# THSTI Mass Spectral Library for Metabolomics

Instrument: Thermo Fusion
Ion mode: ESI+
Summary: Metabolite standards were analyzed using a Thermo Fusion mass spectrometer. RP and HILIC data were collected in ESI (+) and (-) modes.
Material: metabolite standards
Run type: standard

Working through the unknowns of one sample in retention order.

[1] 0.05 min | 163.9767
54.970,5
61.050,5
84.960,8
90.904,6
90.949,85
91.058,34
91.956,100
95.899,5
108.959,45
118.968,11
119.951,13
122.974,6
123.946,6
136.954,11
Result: Likely inorganic or metal-containing ion.

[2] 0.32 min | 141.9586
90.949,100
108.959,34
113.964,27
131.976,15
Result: Likely inorganic or metal-containing ion.

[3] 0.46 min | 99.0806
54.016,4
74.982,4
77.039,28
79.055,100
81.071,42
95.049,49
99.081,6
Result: Ion C6H11O+, likely [M+H]+ of C6H10O; structure open.

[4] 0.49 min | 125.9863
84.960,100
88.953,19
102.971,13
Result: Likely inorganic or metal-containing ion.

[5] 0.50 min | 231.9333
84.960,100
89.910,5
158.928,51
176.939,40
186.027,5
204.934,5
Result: Likely inorganic or metal-containing ion.

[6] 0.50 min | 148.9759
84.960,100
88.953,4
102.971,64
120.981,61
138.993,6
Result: Likely inorganic or metal-containing ion.

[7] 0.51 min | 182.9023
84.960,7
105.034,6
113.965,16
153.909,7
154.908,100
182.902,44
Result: Likely inorganic or metal-containing ion.

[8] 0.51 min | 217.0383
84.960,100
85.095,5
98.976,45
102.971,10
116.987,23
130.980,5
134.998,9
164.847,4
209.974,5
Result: Likely inorganic or metal-containing ion.

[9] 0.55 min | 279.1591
57.887,5
59.436,6
74.512,5
78.487,5
78.754,6
104.173,5
112.194,6
127.880,6
128.317,5
129.266,5
149.023,100 (C8H5O3+)
149.207,5
173.518,15
173.527,35
177.581,6
193.574,6
Result: [M+H]+ of C16H22O4; a weak lead is Dibutyl phthalate, CCCCOC(=O)c1ccccc1C(=O)OCCCC or something close to it. This scan alone may not settle the call.
Ranked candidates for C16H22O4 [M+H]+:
- Dibutyl phthalate, CCCCOC(=O)c1ccccc1C(=O)OCCCC (0.58)
- Diisobutyl phthalate, CC(C)COC(=O)c1ccccc1C(=O)OCC(C)C (0.07)
- other (0.35)

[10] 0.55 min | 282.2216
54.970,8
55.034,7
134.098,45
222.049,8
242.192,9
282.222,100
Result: Ion formula probably C20H28N+.

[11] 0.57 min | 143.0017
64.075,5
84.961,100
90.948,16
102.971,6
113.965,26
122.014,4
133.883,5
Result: Likely inorganic or metal-containing ion.

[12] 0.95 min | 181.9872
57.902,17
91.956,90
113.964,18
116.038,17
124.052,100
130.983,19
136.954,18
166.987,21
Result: Likely inorganic or metal-containing ion.

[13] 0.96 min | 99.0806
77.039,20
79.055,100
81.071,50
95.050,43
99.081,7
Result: Ion C6H11O+, likely [M+H]+ of C6H10O; structure open.

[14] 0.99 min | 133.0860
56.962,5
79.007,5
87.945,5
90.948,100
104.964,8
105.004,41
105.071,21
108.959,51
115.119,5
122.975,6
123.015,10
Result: Ion C6H13O3+, likely [M+H]+ of C6H12O3; structure open. Much of the strong signal is not assigned to this ion.

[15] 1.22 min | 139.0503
93.045,43 (C5H5N2+ loss of CH2O2)
95.061,10 (C5H7N2+ loss of CO2)
97.040,5 (C4H5N2O+ loss of C2H2O)
121.040,100 (C6H5N2O+ loss of H2O)
139.050,14 (precursor)
Result: Likely Urocanic acid, O=C(O)C=Cc1cnc[nH]1 (C6H6N2O2, [M+H]+).
Ranked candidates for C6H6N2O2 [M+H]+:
- Urocanic acid, O=C(O)C=Cc1cnc[nH]1 (0.81)
- other (0.19)

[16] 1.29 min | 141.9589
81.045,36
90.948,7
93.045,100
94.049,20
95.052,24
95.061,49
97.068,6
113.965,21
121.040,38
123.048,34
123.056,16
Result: Likely inorganic or metal-containing ion. This scan alone may not settle the call.
